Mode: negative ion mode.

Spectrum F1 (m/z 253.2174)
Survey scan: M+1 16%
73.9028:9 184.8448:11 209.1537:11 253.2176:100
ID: Ion formula C16H29O2-; adduct and structure open. This scan alone may not settle the call. It comes off at 13.7 min. Energy setting: 77.

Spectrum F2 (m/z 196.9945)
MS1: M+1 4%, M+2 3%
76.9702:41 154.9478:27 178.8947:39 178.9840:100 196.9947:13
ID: Reads as inorganic or metal-containing ion. It comes off at 13.7 min. Energy setting: 77.

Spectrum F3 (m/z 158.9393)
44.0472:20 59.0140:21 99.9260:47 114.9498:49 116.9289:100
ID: Reads as inorganic or metal-containing ion. It comes off at 13.6 min. Energy setting: 77.

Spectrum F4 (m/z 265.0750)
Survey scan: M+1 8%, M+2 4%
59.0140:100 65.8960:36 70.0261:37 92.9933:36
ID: Tentative composition C10H17O6S-. It comes off at 13.7 min. Energy setting: 77.

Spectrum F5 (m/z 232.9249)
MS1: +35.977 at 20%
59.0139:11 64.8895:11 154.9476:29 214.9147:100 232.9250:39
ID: Reads as inorganic or metal-containing ion. This scan alone may not settle the call. It comes off at 13.7 min. Energy setting: 77.

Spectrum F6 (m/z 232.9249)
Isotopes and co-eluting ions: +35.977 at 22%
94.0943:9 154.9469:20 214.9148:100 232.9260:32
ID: Reads as inorganic or metal-containing ion. This scan alone may not settle the call. It comes off at 13.6 min. Energy setting: 77.

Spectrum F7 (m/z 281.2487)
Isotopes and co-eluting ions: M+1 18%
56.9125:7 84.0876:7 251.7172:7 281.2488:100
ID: Ion formula C18H33O2-; adduct and structure open. It comes off at 13.6 min. Energy setting: 77.

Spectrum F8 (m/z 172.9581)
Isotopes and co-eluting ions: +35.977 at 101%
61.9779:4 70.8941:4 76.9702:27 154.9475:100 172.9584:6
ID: Tentative composition C2H5O5S2-. It comes off at 13.7 min. Energy setting: 77.
Peak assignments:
- 172.9584 C2H5O5S2- precursor
- 154.9475 C2H3O4S2- (loss of H2O)
- 76.9702 CHO2S- (loss of CH4O3S)

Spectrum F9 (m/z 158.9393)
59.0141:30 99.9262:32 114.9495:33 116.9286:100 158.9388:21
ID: Reads as inorganic or metal-containing ion. It comes off at 13.7 min. Energy setting: 77.

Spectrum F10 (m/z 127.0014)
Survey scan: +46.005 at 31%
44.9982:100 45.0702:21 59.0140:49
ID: Reads as salt cluster ion (C3H4O4Na-). This scan alone may not settle the call. It comes off at 13.7 min. Energy setting: 77.

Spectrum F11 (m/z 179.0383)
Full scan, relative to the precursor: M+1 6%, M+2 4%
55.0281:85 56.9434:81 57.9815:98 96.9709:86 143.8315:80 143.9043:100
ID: Reads as inorganic or metal-containing ion. It comes off at 13.7 min. Energy setting: 77.

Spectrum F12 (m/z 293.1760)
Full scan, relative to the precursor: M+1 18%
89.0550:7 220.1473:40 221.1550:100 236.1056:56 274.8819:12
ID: Formula candidates: C17H25O4- (80% of fragment height). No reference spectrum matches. It comes off at 13.6 min. Energy setting: 77.

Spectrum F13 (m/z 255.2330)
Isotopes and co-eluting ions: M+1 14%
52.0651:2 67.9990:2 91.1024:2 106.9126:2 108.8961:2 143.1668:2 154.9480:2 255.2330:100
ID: Tentative composition C16H31O2-. Possibly formed in the source. It comes off at 13.7 min. Energy setting: 77.

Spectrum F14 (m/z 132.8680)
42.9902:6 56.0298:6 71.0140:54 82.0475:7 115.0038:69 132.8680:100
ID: Formula: undetermined. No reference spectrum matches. The spectrum may be mixed. It comes off at 13.7 min. Energy setting: 77.

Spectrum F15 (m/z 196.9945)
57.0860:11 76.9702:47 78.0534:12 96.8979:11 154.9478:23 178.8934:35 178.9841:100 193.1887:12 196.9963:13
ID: Reads as inorganic or metal-containing ion. It comes off at 13.7 min. Energy setting: 77.

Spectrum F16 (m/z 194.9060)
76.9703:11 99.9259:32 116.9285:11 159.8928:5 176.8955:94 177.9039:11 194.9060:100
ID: Reads as inorganic or metal-containing ion. It comes off at 13.6 min. Energy setting: 77.

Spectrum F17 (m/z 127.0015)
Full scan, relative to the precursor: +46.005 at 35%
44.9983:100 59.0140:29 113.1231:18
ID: Reads as salt cluster ion (C3H4O4Na-). It comes off at 13.6 min. Energy setting: 77.

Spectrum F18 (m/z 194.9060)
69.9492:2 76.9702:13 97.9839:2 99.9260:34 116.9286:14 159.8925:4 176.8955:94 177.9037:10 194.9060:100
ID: Reads as inorganic or metal-containing ion. It comes off at 13.7 min. Energy setting: 77.

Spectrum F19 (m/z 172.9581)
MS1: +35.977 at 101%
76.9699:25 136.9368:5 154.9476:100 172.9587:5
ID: Tentative composition C2H5O5S2-. This scan alone may not settle the call. It comes off at 13.6 min. Energy setting: 77.
Peak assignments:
- 172.9587 C2H5O5S2- precursor
- 154.9476 C2H3O4S2- (loss of H2O)
- 136.9368 C2HO3S2- (loss of 2 H2O)
- 76.9699 CHO2S- (loss of CH4O3S)

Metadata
Source: Escherichia coli
Acquired on: Thermo Orbitrap Exploris 240
Strain: clinical isolate
Dose: 4x MIC
Material: bacterial cell pellet
Time: 2 h
This injection: timepoint: 2h; treatment: 4MIC CZA - 0MIC TGC
Study: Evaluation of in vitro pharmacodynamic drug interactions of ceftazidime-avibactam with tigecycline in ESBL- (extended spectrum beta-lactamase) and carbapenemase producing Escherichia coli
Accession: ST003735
